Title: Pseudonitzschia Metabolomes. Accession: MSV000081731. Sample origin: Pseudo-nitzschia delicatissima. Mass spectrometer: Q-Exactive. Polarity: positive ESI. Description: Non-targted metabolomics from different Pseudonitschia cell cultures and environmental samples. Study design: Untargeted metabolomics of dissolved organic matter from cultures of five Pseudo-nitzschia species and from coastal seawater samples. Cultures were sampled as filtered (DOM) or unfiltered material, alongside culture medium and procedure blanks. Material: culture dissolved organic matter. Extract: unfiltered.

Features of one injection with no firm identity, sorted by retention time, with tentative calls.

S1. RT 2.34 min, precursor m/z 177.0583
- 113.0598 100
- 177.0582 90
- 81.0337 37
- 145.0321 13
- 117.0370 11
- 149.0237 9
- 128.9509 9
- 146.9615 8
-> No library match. Tentative formulas, best first: C7H13O3S+ 0.54. Assuming C7H13O3S+: main product ions: 145.0321 C6H9O2S+, 117.0370 C5H9OS+, 113.0598 C6H9O2+, 81.0337 C5H5O+. Mass differences fit CH4O to 145.0321, C2H4O2 to 117.0370.

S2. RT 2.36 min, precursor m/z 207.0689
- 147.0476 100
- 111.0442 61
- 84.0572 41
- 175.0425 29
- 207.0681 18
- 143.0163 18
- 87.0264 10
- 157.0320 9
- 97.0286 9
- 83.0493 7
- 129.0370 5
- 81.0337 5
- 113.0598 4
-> Likely formula C8H14O4S ([M+H]+, ion C8H15O4S+).
Peak formulas, by exact mass: 81.0337 = C5H5O+; 83.0493 = C5H7O+; 87.0264 = C4H7S+; 97.0286 = C5H5O2+; 111.0442 = C6H7O2+ (loss of C2H8O2S); 113.0598 = C6H9O2+ (loss of C2H6O2S); 129.0370 = C6H9OS+ (loss of C2H6O3); 143.0163 = C6H7O2S+ (loss of C2H8O2); 147.0476 = C6H11O2S+ (loss of C2H4O2); 157.0320 = C7H9O2S+ (loss of CH6O2); 175.0425 = C7H11O3S+ (loss of CH4O); 207.0681 = precursor

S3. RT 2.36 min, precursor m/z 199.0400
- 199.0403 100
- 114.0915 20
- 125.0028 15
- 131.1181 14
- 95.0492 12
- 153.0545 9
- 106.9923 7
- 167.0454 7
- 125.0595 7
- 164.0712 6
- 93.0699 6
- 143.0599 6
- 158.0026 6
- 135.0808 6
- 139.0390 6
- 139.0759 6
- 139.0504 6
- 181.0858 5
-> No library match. Formula: undetermined. Fragments with one fitting formula: 139.0504 C6H7N2O2+, 125.0595 C7H9O2+.
